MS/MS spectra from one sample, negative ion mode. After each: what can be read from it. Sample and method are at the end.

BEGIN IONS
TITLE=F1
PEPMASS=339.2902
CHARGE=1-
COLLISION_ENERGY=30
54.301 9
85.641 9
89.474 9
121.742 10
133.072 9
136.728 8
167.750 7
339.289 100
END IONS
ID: Best ion formula, uncertain: C21H39O3-. A better scan would help confirm this. The spectrum may be mixed. Retention time: 7.6 min.

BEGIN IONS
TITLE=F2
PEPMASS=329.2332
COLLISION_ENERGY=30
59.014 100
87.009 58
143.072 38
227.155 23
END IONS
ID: Best ion formula, uncertain: C18H33O5-. The spectrum may be mixed. Retention time: 7.6 min.
Annotated peaks: 143.072 = C7H11O3-; 87.009 = C3H3O3-; 59.014 = C2H3O2-

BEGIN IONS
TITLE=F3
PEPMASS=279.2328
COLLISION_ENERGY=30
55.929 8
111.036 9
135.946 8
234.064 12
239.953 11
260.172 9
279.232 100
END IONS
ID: Ion formula C18H31O2-; adduct and structure open. May be an in-source fragment. Retention time: 7.6 min.

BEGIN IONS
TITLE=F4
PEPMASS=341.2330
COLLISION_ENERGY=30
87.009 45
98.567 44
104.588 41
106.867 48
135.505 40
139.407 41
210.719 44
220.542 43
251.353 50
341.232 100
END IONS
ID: Ion formula C19H33O5-; adduct and structure open. A better scan would help confirm this. Some main peaks are unassigned, so the spectrum may be mixed. The spectrum may be mixed. Retention time: 7.6 min.

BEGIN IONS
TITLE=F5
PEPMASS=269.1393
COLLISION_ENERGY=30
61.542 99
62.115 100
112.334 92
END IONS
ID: Best ion formula, uncertain: C14H21O5-. A better scan would help confirm this. The spectrum may be mixed. Retention time: 7.6 min.

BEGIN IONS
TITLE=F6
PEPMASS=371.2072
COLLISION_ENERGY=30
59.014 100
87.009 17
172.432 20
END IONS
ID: Best ion formula, uncertain: C19H31O7-. The spectrum may be mixed. Retention time: 7.6 min.
Annotated peaks: 87.009 = C3H3O3-; 59.014 = C2H3O2-

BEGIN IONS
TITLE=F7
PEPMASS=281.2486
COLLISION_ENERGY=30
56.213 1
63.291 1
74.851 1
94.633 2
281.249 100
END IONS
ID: Best ion formula, uncertain: C18H33O2-. A better scan would help confirm this. Retention time: 7.6 min.

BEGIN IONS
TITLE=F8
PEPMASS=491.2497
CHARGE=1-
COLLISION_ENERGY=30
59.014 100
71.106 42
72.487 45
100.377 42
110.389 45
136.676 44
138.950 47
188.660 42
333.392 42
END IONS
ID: Best ion formula, uncertain: C23H39O11-. A better scan would help confirm this. Some main peaks are unassigned, so the spectrum may be mixed. The spectrum may be mixed. Retention time: 7.6 min.

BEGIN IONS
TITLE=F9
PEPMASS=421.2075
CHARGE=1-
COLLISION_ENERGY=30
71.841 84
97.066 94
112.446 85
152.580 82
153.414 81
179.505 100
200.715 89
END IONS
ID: Best ion formula, uncertain: C19H33O10-. A better scan would help confirm this. Some main peaks are unassigned, so the spectrum may be mixed. Retention time: 7.6 min.

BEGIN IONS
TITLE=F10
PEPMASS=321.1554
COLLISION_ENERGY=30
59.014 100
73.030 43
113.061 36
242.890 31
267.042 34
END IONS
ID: Best ion formula, uncertain: C14H25O8-. Retention time: 7.6 min.
Annotated peaks: 113.061 = C6H9O2-; 73.030 = C3H5O2-; 59.014 = C2H3O2-

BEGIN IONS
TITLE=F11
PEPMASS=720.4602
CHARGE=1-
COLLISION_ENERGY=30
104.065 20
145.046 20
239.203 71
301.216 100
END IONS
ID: Best ion formula, uncertain: C40H67NO8P-. Retention time: 7.6 min.

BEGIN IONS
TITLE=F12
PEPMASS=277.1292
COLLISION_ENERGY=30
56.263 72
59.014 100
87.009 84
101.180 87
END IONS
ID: Best ion formula, uncertain: C12H21O7-. Retention time: 7.6 min.
Annotated peaks: 87.009 = C3H3O3-; 59.014 = C2H3O2-

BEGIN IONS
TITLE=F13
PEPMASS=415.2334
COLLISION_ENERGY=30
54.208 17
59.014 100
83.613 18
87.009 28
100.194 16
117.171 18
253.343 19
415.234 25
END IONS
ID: Ion formula C21H35O8-; adduct and structure open. The spectrum may be mixed. Retention time: 7.6 min.
Annotated peaks: 415.234 = C21H35O8- precursor; 87.009 = C3H3O3-; 59.014 = C2H3O2-

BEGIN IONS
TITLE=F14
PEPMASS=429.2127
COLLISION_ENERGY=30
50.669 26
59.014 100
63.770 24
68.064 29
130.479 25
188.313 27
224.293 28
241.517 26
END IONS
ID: Best ion formula, uncertain: C21H33O9-. A better scan would help confirm this. Some main peaks are unassigned, so the spectrum may be mixed. The spectrum may be mixed. Retention time: 7.6 min.

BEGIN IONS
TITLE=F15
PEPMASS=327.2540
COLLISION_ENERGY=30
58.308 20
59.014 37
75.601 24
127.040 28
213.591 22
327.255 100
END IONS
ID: Ion formula C19H35O4-; adduct and structure open. A better scan would help confirm this. The spectrum may be mixed. Retention time: 7.6 min.

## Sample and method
Organism or sample type: Caenorhabditis elegans
Acquired on: Thermo Orbitrap ID-X Tribrid
Preparation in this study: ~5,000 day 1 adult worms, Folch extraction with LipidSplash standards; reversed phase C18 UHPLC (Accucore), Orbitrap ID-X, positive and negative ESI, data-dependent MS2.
Sample: time: day 1 adult; method: negative mode lipidomics, C18; medium: NGM plates with OP50, 51 mM NaCl; genotype: osm-8(dr170) mutant; material: whole worms (day 1 adults)
Title: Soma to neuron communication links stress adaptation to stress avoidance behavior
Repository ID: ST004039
